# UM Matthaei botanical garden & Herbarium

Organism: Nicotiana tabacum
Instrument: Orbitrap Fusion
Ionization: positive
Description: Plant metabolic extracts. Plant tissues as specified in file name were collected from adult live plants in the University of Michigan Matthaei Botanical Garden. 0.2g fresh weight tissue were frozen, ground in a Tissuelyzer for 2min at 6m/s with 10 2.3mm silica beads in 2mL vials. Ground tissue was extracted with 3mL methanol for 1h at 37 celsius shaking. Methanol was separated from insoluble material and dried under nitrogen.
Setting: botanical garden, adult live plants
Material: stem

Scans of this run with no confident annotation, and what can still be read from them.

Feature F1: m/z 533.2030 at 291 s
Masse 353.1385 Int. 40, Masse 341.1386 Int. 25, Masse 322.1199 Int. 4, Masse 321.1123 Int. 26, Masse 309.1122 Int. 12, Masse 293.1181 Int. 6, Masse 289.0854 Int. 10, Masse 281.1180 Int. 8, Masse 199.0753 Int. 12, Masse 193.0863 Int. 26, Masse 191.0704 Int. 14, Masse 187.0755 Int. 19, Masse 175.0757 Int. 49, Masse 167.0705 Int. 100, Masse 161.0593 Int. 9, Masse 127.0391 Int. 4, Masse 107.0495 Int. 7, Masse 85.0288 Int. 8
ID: [M+H-H2O]+ of C27H34O12; a weak lead is COc1cc(C2Oc3c(OC)cc(C=CCO)cc3C2COC2OC(CO)C(O)C(O)C2O)cc(OC)c1O or something close to it. Likely class: 2-arylbenzofuran flavonoids. Estimated probability 0.52.
Annotated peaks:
m/z 353.1385 C21H21O5+
m/z 341.1386 C20H21O5+
m/z 321.1123 C20H17O4+
m/z 309.1122 C19H17O4+
m/z 293.1181 C19H17O3+
m/z 289.0854 C19H13O3+
m/z 281.1180 C18H17O3+
m/z 199.0753 C13H11O2+
m/z 193.0863 C11H13O3+
m/z 191.0704 C11H11O3+
m/z 187.0755 C12H11O2+
m/z 175.0757 C11H11O2+
m/z 167.0705 C9H11O3+
m/z 161.0593 C10H9O2+
m/z 127.0391 C6H7O3+
m/z 107.0495 C7H7O+
m/z 85.0288 C4H5O2+

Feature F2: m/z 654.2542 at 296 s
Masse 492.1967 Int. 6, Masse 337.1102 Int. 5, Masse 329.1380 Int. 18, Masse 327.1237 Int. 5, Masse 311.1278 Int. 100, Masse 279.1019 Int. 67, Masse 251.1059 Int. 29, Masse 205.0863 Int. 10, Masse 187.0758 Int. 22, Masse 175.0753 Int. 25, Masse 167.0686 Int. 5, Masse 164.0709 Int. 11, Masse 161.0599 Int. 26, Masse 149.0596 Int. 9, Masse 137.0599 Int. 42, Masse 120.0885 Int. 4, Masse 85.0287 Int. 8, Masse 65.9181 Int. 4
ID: C34H40NO12+; most likely C34H39NO12 as [M+H]+. No structure assigned. A better scan would help confirm this. Estimated probability 0.80.
Annotated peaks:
m/z 329.1380 C19H21O5+
m/z 327.1237 C19H19O5+
m/z 311.1278 C19H19O4+
m/z 279.1019 C18H15O3+
m/z 251.1059 C17H15O2+
m/z 205.0863 C12H13O3+
m/z 187.0758 C12H11O2+
m/z 175.0753 C11H11O2+
m/z 164.0709 C9H10NO2+
m/z 161.0599 C10H9O2+
m/z 149.0596 C9H9O2+
m/z 137.0599 C8H9O2+
m/z 85.0287 C4H5O2+

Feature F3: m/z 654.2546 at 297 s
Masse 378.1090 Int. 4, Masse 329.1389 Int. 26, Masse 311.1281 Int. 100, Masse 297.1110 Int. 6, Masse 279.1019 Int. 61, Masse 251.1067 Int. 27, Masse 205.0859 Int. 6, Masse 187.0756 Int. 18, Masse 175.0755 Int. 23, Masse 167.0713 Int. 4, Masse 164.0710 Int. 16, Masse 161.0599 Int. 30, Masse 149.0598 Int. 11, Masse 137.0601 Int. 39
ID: C34H40NO12+; most likely C34H39NO12 as [M+H]+. No structure assigned. A better scan would help confirm this. Estimated probability 0.90.
Annotated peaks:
m/z 329.1389 C19H21O5+
m/z 311.1281 C19H19O4+
m/z 279.1019 C18H15O3+
m/z 251.1067 C17H15O2+
m/z 205.0859 C12H13O3+
m/z 187.0756 C12H11O2+
m/z 175.0755 C11H11O2+
m/z 167.0713 C9H11O3+
m/z 164.0710 C9H10NO2+
m/z 161.0599 C10H9O2+
m/z 149.0598 C9H9O2+
m/z 137.0601 C8H9O2+
